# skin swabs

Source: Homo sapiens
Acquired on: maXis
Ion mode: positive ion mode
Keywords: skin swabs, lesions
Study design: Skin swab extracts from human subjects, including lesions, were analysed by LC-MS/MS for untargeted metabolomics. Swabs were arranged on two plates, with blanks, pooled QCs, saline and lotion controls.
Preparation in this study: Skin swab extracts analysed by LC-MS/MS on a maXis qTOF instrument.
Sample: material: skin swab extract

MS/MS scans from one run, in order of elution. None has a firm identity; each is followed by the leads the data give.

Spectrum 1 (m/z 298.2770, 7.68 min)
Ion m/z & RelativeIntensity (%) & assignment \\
257.2490 & 100 & C16H33O2+ (loss of C2H3N) \\
298.2757 & 58 & precursor \\
239.2369 & 52 & C16H31O+ (loss of C2H5NO) \\
109.0978 & 20 &  \\
123.1197 & 14 &  \\
113.1323 & 11 & C8H17+ \\
240.3040 & 10 &  \\
275.2555 & 9 &  \\
273.0778 & 7 &  \\
276.2635 & 7 &  \\
221.2201 & 6 &  \\
262.1781 & 3 &  \\
Annotation: Ion formula probably C18H36NO2+. This scan alone may not settle the call.

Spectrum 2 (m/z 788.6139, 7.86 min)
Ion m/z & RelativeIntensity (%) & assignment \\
788.6076 & 100 & precursor \\
133.0847 & 18 & C6H13O3+ \\
89.0620 & 9 &  \\
771.5768 & 6 & C40H83O13+ (loss of NH3) \\
177.1110 & 5 & C8H17O4+ \\
772.5917 & 5 &  \\
269.2811 & 4 & C18H37O+ \\
184.2115 & 3 &  \\
313.3032 & 3 &  \\
771.6380 & 3 &  \\
335.1607 & 3 &  \\
97.1023 & 3 & C7H13+ \\
131.0720 & 3 &  \\
99.1154 & 2 & C7H15+ \\
131.1164 & 2 &  \\
264.1591 & 2 & C15H22NO3+ \\
135.1067 & 2 &  \\
266.1658 & 2 &  \\
141.1643 & 2 & C10H21+ \\
175.0987 & 2 &  \\
299.1959 & 2 &  \\
169.1653 & 2 &  \\
289.0283 & 2 &  \\
623.9471 & 2 &  \\
637.3440 & 2 &  \\
263.1557 & 2 &  \\
388.7870 & 2 &  \\
629.1301 & 2 &  \\
Annotation: Ion formula probably C40H86NO13+.
Structure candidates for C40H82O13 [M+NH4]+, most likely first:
- CCCCCCCCCCCCCCCCOCCOCCOCCOCCOCCOCCOCCOCCOCCOCCOCCOCCO 33%
- none of these 67%

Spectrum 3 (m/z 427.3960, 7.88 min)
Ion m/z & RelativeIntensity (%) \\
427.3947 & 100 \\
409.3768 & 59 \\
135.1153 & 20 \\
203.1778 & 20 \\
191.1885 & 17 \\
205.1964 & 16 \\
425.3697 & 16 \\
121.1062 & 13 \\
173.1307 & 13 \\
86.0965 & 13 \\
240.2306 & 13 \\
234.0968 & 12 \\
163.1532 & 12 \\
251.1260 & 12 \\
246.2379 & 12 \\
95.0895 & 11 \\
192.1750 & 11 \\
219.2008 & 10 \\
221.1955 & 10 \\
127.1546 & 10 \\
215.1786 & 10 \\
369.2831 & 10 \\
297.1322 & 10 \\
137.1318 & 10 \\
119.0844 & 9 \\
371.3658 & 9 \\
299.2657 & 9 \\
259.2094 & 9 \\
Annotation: By mass alone: 163.1532 C6H19N4O+, 86.0965 C5H12N+. Possible markers: 86.0965 (leucine or isoleucine immonium). Formula: undetermined. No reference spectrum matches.

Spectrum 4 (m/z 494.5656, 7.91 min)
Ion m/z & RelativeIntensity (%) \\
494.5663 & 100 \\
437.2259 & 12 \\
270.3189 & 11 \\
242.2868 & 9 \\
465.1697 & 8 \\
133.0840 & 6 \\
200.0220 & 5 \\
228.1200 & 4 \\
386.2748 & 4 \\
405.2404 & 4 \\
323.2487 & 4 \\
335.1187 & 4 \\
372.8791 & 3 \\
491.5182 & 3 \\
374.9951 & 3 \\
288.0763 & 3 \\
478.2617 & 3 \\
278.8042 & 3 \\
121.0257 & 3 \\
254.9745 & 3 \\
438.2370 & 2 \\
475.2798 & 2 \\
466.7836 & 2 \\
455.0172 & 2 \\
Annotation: Ion formula probably C34H72N+. This scan alone may not settle the call.

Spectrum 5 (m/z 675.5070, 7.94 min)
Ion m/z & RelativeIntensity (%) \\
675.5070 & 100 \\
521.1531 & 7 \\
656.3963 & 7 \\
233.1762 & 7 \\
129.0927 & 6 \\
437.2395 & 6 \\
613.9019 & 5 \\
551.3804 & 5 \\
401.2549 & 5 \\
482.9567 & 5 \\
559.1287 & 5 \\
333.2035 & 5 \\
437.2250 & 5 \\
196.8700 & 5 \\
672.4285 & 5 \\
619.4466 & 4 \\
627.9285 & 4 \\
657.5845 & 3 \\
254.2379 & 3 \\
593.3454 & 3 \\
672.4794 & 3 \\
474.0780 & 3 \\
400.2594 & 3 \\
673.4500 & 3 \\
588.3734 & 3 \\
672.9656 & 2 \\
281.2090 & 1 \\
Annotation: Precursor loses C4H8 to 619.4466. By mass alone: 129.0927 C7H13O2+. Formula: undetermined. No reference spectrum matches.

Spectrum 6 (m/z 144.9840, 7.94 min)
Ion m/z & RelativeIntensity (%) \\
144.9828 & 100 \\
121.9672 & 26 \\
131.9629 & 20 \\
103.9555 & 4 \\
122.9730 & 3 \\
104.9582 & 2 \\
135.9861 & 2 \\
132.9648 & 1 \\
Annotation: Likely chromium adduct ion: CrC2H7NO3+.

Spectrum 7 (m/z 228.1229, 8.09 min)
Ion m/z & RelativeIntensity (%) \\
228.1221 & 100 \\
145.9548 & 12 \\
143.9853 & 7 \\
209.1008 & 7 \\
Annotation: The ion is C9H19NNaO4+. Another ion of the same compound would help confirm this.

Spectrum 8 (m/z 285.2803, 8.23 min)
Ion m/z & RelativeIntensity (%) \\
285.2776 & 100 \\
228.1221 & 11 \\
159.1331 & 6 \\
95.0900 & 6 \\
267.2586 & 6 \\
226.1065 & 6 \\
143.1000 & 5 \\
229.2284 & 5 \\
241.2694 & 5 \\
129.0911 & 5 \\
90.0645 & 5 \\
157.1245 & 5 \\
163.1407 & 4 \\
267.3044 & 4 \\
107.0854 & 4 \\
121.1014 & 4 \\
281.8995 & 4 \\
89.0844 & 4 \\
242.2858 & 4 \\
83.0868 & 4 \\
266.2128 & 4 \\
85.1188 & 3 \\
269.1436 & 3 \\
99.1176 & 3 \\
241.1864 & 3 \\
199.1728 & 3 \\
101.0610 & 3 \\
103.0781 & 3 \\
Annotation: The ion is C18H37O2+. This scan alone may not settle the call.

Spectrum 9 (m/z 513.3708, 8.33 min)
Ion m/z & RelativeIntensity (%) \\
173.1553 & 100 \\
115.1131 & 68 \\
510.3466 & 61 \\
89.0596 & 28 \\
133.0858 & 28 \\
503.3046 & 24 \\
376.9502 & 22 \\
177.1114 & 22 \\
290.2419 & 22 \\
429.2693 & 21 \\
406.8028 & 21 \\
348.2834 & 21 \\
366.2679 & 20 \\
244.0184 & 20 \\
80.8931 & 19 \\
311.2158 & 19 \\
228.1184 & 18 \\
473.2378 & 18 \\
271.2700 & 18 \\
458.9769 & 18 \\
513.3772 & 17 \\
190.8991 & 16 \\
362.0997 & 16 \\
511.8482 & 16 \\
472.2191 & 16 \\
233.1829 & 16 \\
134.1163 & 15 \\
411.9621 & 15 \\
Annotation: By mass alone: 173.1553 C10H21O2+, 134.1163 C6H16NO2+, 89.0596 C4H9O2+. Possible markers: 89.0596 (polyethylene glycol unit). Formula: undetermined. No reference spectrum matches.

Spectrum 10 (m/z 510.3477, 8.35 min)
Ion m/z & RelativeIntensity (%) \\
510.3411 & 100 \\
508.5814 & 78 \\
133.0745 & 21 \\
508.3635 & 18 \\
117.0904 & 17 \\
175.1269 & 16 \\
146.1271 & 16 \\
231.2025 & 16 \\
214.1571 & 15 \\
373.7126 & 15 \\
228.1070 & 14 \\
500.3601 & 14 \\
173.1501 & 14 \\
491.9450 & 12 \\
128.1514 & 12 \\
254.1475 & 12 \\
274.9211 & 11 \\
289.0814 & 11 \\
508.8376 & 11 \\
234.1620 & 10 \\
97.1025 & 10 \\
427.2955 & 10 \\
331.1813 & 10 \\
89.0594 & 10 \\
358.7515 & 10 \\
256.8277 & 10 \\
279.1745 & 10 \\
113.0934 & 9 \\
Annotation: By mass alone: 146.1271 C6H16N3O+, 97.1025 C7H13+, 89.0594 C4H9O2+. Formula: undetermined. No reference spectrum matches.

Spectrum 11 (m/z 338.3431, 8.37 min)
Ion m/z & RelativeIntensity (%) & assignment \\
338.3402 & 100 & precursor \\
321.3121 & 13 & C22H41O+ (loss of NH3) \\
303.3028 & 8 & C22H39+ (loss of H2O + NH3) \\
95.0869 & 3 & C7H11+ \\
322.3185 & 3 &  \\
114.0907 & 3 & C6H12NO+ \\
304.3091 & 3 &  \\
135.1198 & 2 &  \\
111.1185 & 2 & C8H15+ \\
219.2055 & 2 &  \\
302.8005 & 1 &  \\
153.1260 & 1 & C10H17O+ \\
97.1009 & 1 & C7H13+ \\
254.2444 & 1 &  \\
163.1455 & 1 &  \\
226.2134 & 1 &  \\
125.1337 & 1 & C9H17+ \\
129.1102 & 1 &  \\
151.1469 & 1 & C11H19+ \\
186.8868 & 1 &  \\
211.2075 & 1 & C14H27O+ \\
149.1273 & 1 &  \\
244.8405 & 1 &  \\
99.1175 & 1 & C7H15+ \\
130.1110 & 1 &  \\
137.1307 & 1 & C10H17+ \\
93.0726 & 1 &  \\
265.2526 & 1 & C18H33O+ (loss of C4H11N) \\
Annotation: Likely the lipid FA 22:1 amide (C22H43NO, [M+H]+).

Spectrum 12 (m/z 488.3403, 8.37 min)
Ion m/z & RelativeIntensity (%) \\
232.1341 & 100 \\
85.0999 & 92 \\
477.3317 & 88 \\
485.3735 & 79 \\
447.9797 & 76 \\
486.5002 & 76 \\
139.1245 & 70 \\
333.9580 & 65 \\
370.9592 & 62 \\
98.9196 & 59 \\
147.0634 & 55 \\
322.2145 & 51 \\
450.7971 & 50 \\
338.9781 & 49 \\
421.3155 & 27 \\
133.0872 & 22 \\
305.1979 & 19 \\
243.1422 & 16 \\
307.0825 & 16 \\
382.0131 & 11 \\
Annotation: By mass alone: 139.1245 C8H15N2+, 85.0999 C6H13+. Formula: undetermined. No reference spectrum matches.

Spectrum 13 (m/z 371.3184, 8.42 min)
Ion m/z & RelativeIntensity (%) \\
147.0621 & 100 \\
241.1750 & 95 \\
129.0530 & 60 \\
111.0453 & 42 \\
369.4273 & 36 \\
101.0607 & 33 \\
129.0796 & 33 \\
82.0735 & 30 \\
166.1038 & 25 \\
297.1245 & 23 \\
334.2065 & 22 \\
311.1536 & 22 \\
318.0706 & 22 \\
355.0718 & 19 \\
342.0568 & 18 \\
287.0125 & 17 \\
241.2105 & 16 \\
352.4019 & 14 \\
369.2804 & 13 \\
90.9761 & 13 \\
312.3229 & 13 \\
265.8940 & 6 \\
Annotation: Ion formula probably C22H43O4+. This scan alone may not settle the call. Some main peaks are unassigned, so the spectrum may be mixed.

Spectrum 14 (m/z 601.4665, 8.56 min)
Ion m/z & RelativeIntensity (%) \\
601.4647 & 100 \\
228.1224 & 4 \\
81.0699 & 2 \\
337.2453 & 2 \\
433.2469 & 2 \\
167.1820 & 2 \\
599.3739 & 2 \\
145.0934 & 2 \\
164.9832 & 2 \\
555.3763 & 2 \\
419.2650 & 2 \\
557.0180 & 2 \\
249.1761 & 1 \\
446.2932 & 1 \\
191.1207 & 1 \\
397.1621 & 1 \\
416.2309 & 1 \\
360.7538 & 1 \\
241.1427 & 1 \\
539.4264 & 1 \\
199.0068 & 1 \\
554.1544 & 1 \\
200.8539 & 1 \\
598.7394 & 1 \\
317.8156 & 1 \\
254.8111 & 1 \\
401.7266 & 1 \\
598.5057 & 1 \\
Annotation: The ion is C32H66NaO8+. Another ion of the same compound would help confirm this.

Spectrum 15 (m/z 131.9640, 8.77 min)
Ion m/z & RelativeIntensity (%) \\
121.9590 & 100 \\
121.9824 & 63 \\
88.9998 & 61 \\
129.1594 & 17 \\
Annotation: Reads as inorganic or metal-containing ion. This scan alone may not settle the call.
